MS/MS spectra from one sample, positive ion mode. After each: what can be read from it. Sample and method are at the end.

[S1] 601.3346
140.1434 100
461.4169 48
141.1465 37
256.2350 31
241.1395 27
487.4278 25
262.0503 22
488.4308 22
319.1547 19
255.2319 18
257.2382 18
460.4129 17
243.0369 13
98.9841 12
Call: Composition C27H54O12P+; not identified further. Another ion of the same compound would help confirm this. RT 20.8 min.

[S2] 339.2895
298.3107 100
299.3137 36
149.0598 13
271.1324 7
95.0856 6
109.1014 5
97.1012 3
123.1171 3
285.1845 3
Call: Composition C21H39O3+; not identified further. A better scan would help confirm this. Much of the strong signal is not assigned to this ion. RT 20.9 min.

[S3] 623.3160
623.3173 100 precursor
283.0192 79 C6H13NaO9P+
443.2537 68 C21H41NaO6P+ (C6H12O6 lost)
341.3051 53 C21H41O3+
265.0086 35 C6H11NaO8P+
461.2640 26 C21H43NaO7P+ (C6H10O5 lost)
331.1307 14
203.0525 13 C6H12NaO6+
387.1932 12 C17H33NaO6P+
176.9924 10 C3H7NaO5P+
104.1072 9
357.0563 8
605.3056 8 C27H51NaO11P+ (H2O lost)
567.2720 7
Call: Probably LPI 18:0, C27H53O12P, as [M+Na]+. (p = 0.74). RT 20.8 min.

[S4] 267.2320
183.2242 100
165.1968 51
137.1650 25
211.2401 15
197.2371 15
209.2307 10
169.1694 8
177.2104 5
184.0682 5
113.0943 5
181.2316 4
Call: Composition C17H31O2+; not identified further. A better scan would help confirm this. Much of the strong signal is not assigned to this ion. RT 20.8 min.

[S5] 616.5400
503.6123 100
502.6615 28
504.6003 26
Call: Likely inorganic or metal-containing ion. A better scan would help confirm this. (p = 0.78). RT 20.8 min.

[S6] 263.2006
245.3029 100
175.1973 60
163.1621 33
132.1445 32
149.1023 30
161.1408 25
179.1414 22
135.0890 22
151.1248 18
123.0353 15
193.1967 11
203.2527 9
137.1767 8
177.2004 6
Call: Composition C17H27O2+; not identified further. A better scan would help confirm this. Much of the strong signal is not assigned to this ion. RT 20.8 min.

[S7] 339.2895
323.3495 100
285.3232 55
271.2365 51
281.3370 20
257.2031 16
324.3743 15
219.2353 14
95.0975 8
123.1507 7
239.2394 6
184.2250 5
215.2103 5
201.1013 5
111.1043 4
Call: Composition C21H39O3+; not identified further. A better scan would help confirm this. Much of the strong signal is not assigned to this ion. RT 20.9 min.

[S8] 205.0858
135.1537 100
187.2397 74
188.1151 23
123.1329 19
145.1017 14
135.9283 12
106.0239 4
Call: Composition C12H13O3+; not identified further. A better scan would help confirm this. Much of the strong signal is not assigned to this ion. RT 21.0 min.

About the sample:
Source: Homo sapiens
Acquired on: LTQ Orbitrap Velos
Treatment: icMERS-CoV infection
Material: primary human airway epithelial cells
Time: 48 h
Method: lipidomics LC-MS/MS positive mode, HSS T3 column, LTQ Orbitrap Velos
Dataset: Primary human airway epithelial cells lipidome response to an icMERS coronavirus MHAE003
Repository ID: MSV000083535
